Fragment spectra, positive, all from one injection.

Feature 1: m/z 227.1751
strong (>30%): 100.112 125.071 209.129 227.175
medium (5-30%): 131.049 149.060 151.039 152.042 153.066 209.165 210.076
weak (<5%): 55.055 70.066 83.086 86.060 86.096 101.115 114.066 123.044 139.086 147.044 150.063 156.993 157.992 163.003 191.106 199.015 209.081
Tentative composition C12H23N2O2+. This spectrum alone may not be enough to confirm it. Confidence 0.79. Retention time: 71 s.
Annotated peaks: 227.175: C12H23N2O2+ precursor; 209.165: C12H21N2O+; 125.071: C6H9N2O+; 123.044: C7H7O2+; 100.112: C6H14N+; 83.086: C6H11+
Structure candidates for C12H22N2O2 [M+H]+, most likely first: 1,8-diazacyclotetradecane-2,7-dione, O=C1CCCCC(=O)NCCCCCCN1, p=18%; none of these, p=82%

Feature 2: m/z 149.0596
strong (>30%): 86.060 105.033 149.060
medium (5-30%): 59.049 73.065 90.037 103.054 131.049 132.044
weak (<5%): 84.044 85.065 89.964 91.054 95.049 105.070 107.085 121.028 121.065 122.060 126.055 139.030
The ion is C9H9O2+. Retention time: 71 s.

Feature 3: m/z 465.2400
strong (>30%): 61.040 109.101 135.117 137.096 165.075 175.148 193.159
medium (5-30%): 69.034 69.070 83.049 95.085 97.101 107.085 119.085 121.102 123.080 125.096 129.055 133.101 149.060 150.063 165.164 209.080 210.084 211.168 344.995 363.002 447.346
By mass alone: 165.164 C12H21+, 137.096 C9H13O+, 135.117 C10H15+, 133.101 C10H13+, 129.055 C6H9O3+, 125.096 C8H13O+, 121.102 C9H13+, 119.085 C9H11+, 109.101 C8H13+, 107.085 C8H11+, 97.101 C7H13+, 95.085 C7H11+, 83.049 C5H7O+, 69.070 C5H9+, 69.034 C4H5O+. Retention time: 73 s.

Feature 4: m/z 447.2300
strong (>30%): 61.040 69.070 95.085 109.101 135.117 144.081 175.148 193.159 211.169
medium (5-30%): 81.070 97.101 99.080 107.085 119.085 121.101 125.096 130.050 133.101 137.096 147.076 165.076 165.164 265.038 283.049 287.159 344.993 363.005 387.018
By mass alone: 165.164 C12H21+, 147.076 C5H11N2O3+, 144.081 C10H10N+, 137.096 C9H13O+, 135.117 C10H15+, 133.101 C10H13+, 130.050 C5H8NO3+, 125.096 C8H13O+, 121.101 C9H13+, 119.085 C9H11+, 109.101 C8H13+, 107.085 C8H11+, 99.080 C6H11O+, 97.101 C7H13+, 95.085 C7H11+, 81.070 C6H9+, 69.070 C5H9+. Ranked ion formulas (unconfirmed): C24H35N2O4S+ (88% of fragment height). Retention time: 73 s.

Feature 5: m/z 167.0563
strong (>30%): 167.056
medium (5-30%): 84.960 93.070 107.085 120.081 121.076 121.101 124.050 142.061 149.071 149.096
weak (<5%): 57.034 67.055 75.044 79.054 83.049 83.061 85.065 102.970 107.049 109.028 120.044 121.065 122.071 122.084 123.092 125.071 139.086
Ion C6H7N4O2+, likely [M+H]+ of C6H6N4O2; structure open. Retention time: 74 s.

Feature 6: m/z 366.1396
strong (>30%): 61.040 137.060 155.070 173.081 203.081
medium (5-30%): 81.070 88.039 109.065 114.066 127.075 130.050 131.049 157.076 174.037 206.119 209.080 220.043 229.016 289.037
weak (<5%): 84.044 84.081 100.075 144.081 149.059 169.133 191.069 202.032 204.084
Tentative composition C14H24NO10+. Confidence 0.77. Retention time: 74 s.
Annotated peaks: 209.080: C11H13O4+; 173.081: C8H13O4+; 155.070: C8H11O3+; 149.059: C9H9O2+; 137.060: C8H9O2+; 131.049: C9H7O+; 127.075: C7H11O2+; 109.065: C7H9O+; 81.070: C6H9+

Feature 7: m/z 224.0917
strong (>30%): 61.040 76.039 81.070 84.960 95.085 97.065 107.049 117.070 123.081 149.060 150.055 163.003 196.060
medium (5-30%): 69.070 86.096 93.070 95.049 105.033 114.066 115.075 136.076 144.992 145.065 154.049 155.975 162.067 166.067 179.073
Ion C11H14NO4+, likely [M+H]+ of C11H13NO4; structure open. This scan alone may not settle the call. Confidence 0.85. Retention time: 75 s.
Annotated peaks: 196.060: C9H10NO4+; 162.067: C10H10O2+•; 154.049: C7H8NO3+; 150.055: C8H8NO2+; 149.060: C9H9O2+; 145.065: C10H9O+; 136.076: C8H10NO+; 123.081: C8H11O+; 117.070: C9H9+; 115.075: C6H11O2+; 107.049: C7H7O+; 105.033: C7H5O+; 97.065: C6H9O+; 95.085: C7H11+; 95.049: C6H7O+; 93.070: C7H9+; 81.070: C6H9+; 76.039: C2H6NO2+; 69.070: C5H9+
Structure candidates for C11H13NO4 [M+H]+, most likely first: 2-[3-(4-hydroxyphenyl)propanoylamino]acetic acid, O=C(O)CNC(=O)CCc1ccc(O)cc1, p=39%; none of these, p=61%

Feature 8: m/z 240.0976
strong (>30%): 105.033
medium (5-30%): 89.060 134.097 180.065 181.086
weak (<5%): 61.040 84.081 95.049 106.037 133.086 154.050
The ion is C10H14N3O4+. This scan alone may not settle the call. Confidence 0.96. Retention time: 75 s.
Annotated peaks: 180.065: C9H10NO3+; 134.097: C9H12N+; 105.033: C7H5O+; 89.060: C4H9O2+

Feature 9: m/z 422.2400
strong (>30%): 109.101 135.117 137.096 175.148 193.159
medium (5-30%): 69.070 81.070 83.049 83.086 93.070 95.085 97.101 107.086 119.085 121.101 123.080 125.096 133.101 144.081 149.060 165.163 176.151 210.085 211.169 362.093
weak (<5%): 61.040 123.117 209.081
Tentative composition C19H36NO9+. Confidence 0.83. Retention time: 76 s.
Annotated peaks: 211.169: C13H23O2+; 209.081: C11H13O4+; 193.159: C13H21O+; 175.148: C13H19+; 165.163: C12H21+; 149.060: C9H9O2+; 137.096: C9H13O+; 135.117: C10H15+; 133.101: C10H13+; 125.096: C8H13O+; 123.117: C9H15+; 123.080: C8H11O+; 121.101: C9H13+; 119.085: C9H11+; 109.101: C8H13+; 107.086: C8H11+; 97.101: C7H13+; 95.085: C7H11+; 93.070: C7H9+; 83.086: C6H11+; 83.049: C5H7O+; 81.070: C6H9+; 69.070: C5H9+

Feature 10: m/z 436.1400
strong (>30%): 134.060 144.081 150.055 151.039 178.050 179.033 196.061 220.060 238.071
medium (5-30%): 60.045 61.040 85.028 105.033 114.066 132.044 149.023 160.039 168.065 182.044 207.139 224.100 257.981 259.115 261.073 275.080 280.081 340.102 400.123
By mass alone: 144.081 C10H10N+, 114.066 C4H8N3O+, 85.028 C4H5O2+, 60.045 C2H6NO+. Ranked ion formulas (unconfirmed): C17H22N7O5S+ (96% of fragment height). Retention time: 77 s.

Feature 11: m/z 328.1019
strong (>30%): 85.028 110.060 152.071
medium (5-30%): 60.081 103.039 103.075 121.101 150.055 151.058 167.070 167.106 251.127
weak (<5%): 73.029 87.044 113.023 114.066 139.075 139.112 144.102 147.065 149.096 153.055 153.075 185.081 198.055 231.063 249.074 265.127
[M+H]+ of C14H17NO8; probably Acetaminophen glucuronide, CC(=O)Nc1ccc(OC2OC(C(=O)O)C(O)C(O)C2O)cc1 or a near isomer. Likely class: Organooxygen compounds. Confidence 0.81. Retention time: 78 s.
Annotated peaks: 185.081: C9H13O4+; 167.106: C10H15O2+; 167.070: C9H11O3+; 152.071: C8H10NO2+; 150.055: C8H8NO2+; 149.096: C10H13O+; 139.075: C8H11O2+; 121.101: C9H13+; 110.060: C6H8NO+; 103.075: C5H11O2+; 103.039: C4H7O3+; 85.028: C4H5O2+; 60.081: C3H10N+
Structure candidates for C14H17NO8 [M+H]+, most likely first: CC(=O)Nc1ccccc1OC1OC(C(=O)O)C(O)C(O)C1O, p=13%; Acetaminophen glucuronide, CC(=O)Nc1ccc(OC2OC(C(=O)O)C(O)C(O)C2O)cc1, p=8%; none of these, p=79%

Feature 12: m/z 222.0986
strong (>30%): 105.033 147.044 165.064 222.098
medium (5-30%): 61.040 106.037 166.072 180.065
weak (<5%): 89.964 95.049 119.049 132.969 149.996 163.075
Tentatively Isosepiapterin, CCC(=O)C1=Nc2c([nH]c(N)nc2=O)NC1 (C9H11N5O2, [M+H]+). Likely class: Pteridines and derivatives. Confidence 0.63. Retention time: 80 s.
Annotated peaks: 222.098: C9H12N5O2+ precursor; 166.072: C6H8N5O+; 165.064: C6H7N5O+•
Structure candidates, most likely first: Isosepiapterin, CCC(=O)C1=Nc2c([nH]c(N)nc2=O)NC1 as [M+H]+, p=63%; Dihydrobiopterin, CC(O)C(O)C1=Nc2c([nH]c(N)nc2=O)NC1 as [M+H-H2O]+, p=8%; none of these, p=29%

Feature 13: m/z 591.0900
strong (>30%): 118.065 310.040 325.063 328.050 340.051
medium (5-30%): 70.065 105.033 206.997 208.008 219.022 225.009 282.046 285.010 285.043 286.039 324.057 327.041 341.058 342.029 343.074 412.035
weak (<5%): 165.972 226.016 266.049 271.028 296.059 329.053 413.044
By mass alone: 118.065 C8H8N+, 70.065 C4H8N+. Retention time: 81 s.

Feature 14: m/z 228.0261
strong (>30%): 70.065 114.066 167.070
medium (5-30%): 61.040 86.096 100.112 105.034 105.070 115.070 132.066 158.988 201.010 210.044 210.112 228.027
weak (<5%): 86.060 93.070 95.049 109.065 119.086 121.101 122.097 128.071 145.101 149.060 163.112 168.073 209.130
By mass alone: 132.066 C5H10NO3+, 70.065 C4H8N+. Possible markers: 70.065 (proline immonium). Retention time: 82 s.

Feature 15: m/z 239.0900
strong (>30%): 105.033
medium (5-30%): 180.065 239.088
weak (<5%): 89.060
Ranked ion formulas (unconfirmed): C12H15O5+ (71% of fragment height). Retention time: 82 s.

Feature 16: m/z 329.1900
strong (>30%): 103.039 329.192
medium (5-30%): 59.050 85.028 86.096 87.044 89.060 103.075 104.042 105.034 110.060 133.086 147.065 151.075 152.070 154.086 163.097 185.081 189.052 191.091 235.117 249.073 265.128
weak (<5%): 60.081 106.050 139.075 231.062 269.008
By mass alone: 152.070 C8H10NO2+, 103.075 C5H11O2+, 103.039 C4H7O3+, 89.060 C4H9O2+, 87.044 C4H7O2+, 86.096 C5H12N+, 85.028 C4H5O2+, 59.050 C3H7O+. Possible markers: 85.028 (the acylcarnitine marker). Retention time: 83 s.

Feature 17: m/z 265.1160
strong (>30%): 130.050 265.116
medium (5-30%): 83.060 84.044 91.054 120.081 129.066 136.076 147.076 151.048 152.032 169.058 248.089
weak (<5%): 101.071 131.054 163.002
Tentative composition C11H18N2NaO4+. This scan alone may not settle the call. Confidence 0.69. Retention time: 84 s.
Annotated peaks: 265.116: C11H18N2NaO4+ precursor; 248.089: C11H15NNaO4+; 169.058: C5H10N2NaO3+; 152.032: C5H7NNaO3+; 151.048: C5H8N2NaO2+; 147.076: C5H11N2O3+; 136.076: C8H10NO+; 130.050: C5H8NO3+; 129.066: C5H9N2O2+; 120.081: C8H10N+; 91.054: C7H7+; 84.044: C4H6NO+; 83.060: C4H7N2+

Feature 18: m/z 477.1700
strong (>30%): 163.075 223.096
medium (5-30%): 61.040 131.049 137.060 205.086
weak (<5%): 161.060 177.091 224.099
Ranked ion formulas (unconfirmed): C19H29N2O12+ (95% of fragment height). Retention time: 84 s.

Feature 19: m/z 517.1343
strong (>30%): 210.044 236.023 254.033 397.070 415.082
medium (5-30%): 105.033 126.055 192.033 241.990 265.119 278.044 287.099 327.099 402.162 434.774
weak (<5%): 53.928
Ranked ion formulas (unconfirmed): C17H31N2O12P2+ (93% of fragment height). The first would be C17H30N2O12P2 as [M+H]+. If C17H31N2O12P2+: fragment formulas: 415.082 C16H21N2O7P2+, 397.070 C16H19N2O6P2+, 327.099 C15H20O6P+, 254.033 C7H14NO5P2+, 236.023 C7H12NO4P2+, 210.044 C6H14NO3P2+, 126.055 C6H8NO2+, 105.033 C7H5O+. Retention time: 86 s.

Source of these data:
Sample origin: Homo sapiens
Mass spectrometer: Q Exactive
Preparation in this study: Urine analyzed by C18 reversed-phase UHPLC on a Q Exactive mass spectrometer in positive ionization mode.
Clinical group: healthy
Method: C18 RP-UHPLC positive mode, Q Exactive
Material: urine
Study: SEED Grants - - Urine
Tags: GNPS, Urine, SEED Grants, Metabolomics
Accession: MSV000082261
